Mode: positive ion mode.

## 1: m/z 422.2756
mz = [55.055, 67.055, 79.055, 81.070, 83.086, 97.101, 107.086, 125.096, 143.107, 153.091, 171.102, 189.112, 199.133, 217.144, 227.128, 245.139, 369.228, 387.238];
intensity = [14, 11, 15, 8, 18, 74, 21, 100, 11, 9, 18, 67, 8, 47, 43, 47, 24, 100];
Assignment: Best ion formula, uncertain: C20H40NO8+. Observed at 231 s.
Peaks:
55.055 C4H7+
67.055 C5H7+
79.055 C6H7+
81.070 C6H9+
83.086 C6H11+
97.101 C7H13+
107.086 C8H11+
125.096 C8H13O+
143.107 C8H15O2+
153.091 C9H13O2+
171.102 C9H15O3+
189.112 C9H17O4+
199.133 C11H19O3+
217.144 C11H21O4+
227.128 C12H19O4+
245.139 C12H21O5+
369.228 C20H33O6+
387.238 C20H35O7+

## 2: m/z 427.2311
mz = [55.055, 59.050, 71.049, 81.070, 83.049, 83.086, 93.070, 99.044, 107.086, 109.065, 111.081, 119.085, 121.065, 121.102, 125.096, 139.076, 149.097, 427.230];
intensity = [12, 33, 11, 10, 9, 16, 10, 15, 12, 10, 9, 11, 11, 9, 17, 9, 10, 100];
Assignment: Best ion formula, uncertain: C20H36NaO8+. Observed at 233 s.
Peaks:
55.055 C4H7+
59.050 C3H7O+
71.049 C4H7O+
81.070 C6H9+
83.049 C5H7O+
83.086 C6H11+
93.070 C7H9+
99.044 C5H7O2+
107.086 C8H11+
109.065 C7H9O+
111.081 C7H11O+
119.085 C9H11+
121.065 C8H9O+
121.102 C9H13+
125.096 C8H13O+
139.076 C8H11O2+
149.097 C10H13O+
427.230 C20H36NaO8+ precursor

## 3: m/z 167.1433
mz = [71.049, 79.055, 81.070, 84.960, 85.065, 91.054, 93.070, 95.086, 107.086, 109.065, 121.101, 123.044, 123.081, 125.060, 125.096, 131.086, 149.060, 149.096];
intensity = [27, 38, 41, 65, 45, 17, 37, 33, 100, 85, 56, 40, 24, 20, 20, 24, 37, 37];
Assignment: C11H19O+; most likely C11H18O as [M+H]+. No structure assigned. Estimated probability 0.82. Observed at 233 s.
Candidates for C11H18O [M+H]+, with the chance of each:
Nopol, CC1(C)C2CC=C(CCO)C1C2: 0.12
something else: 0.88
Peaks:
71.049 C4H7O+
79.055 C6H7+
81.070 C6H9+
85.065 C5H9O+
91.054 C7H7+
93.070 C7H9+
95.086 C7H11+
107.086 C8H11+
109.065 C7H9O+
121.101 C9H13+
123.081 C8H11O+
125.096 C8H13O+

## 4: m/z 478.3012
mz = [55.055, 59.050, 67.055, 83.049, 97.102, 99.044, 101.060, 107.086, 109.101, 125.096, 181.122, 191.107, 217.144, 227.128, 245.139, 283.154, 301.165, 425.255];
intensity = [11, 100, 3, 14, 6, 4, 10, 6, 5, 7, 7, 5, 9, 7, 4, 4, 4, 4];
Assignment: Best ion formula, uncertain: C23H44NO9+. Estimated probability 0.52. Observed at 234 s.
Peaks:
55.055 C4H7+
59.050 C3H7O+
83.049 C5H7O+
97.102 C7H13+
101.060 C5H9O2+
107.086 C8H11+
109.101 C8H13+
125.096 C8H13O+
181.122 C11H17O2+
191.107 C12H15O2+
217.144 C11H21O4+
227.128 C12H19O4+

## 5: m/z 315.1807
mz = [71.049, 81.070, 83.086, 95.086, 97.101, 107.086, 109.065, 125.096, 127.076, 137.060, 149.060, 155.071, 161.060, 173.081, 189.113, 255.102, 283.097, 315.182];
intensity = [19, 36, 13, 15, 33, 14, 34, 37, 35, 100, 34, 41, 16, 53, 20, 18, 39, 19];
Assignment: Best ion formula, uncertain: C16H27O6+. Estimated probability 0.77. Observed at 235 s.
Peaks:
71.049 C4H7O+
81.070 C6H9+
83.086 C6H11+
95.086 C7H11+
97.101 C7H13+
107.086 C8H11+
109.065 C7H9O+
125.096 C8H13O+
127.076 C7H11O2+
137.060 C8H9O2+
149.060 C9H9O2+
155.071 C8H11O3+
161.060 C10H9O2+
173.081 C8H13O4+
189.113 C9H17O4+
315.182 C16H27O6+ precursor

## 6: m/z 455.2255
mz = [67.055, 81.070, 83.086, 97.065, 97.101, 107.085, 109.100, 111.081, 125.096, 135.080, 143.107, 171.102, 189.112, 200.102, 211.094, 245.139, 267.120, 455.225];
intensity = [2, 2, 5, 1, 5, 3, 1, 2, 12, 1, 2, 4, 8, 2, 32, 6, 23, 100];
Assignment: Best ion formula, uncertain: C21H36NaO9+. Observed at 238 s.
Peaks:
67.055 C5H7+
81.070 C6H9+
83.086 C6H11+
97.065 C6H9O+
97.101 C7H13+
107.085 C8H11+
109.100 C8H13+
111.081 C7H11O+
125.096 C8H13O+
135.080 C9H11O+
143.107 C8H15O2+
171.102 C9H15O3+
189.112 C9H17O4+
211.094 C9H16NaO4+
245.139 C12H21O5+
267.120 C12H20NaO5+
455.225 C21H36NaO9+ precursor

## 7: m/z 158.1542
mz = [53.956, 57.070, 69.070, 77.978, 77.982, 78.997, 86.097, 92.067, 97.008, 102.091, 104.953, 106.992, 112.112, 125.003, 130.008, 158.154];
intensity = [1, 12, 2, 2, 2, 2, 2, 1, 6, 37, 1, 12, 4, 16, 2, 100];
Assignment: C9H20NO+; most likely C9H19NO as [M+H]+. No structure assigned. Estimated probability 0.82. Observed at 244 s.
Peaks:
57.070 C4H9+
69.070 C5H9+
86.097 C5H12N+
102.091 C5H12NO+
112.112 C7H14N+
158.154 C9H20NO+ precursor

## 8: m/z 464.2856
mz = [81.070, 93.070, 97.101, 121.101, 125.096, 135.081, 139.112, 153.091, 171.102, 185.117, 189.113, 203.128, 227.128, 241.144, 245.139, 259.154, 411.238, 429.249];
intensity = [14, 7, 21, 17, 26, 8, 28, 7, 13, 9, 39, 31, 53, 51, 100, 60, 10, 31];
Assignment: Best ion formula, uncertain: C22H42NO9+. Observed at 249 s.
Peaks:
81.070 C6H9+
93.070 C7H9+
97.101 C7H13+
121.101 C9H13+
125.096 C8H13O+
135.081 C9H11O+
139.112 C9H15O+
153.091 C9H13O2+
171.102 C9H15O3+
185.117 C10H17O3+
189.113 C9H17O4+
203.128 C10H19O4+
227.128 C12H19O4+
241.144 C13H21O4+
245.139 C12H21O5+
259.154 C13H23O5+
411.238 C22H35O7+
429.249 C22H37O8+

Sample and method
Organism or sample type: Homo sapiens
Instrument: Q Exactive
Material: skin swab
Dataset: Pharm vs Control Skin study
MassIVE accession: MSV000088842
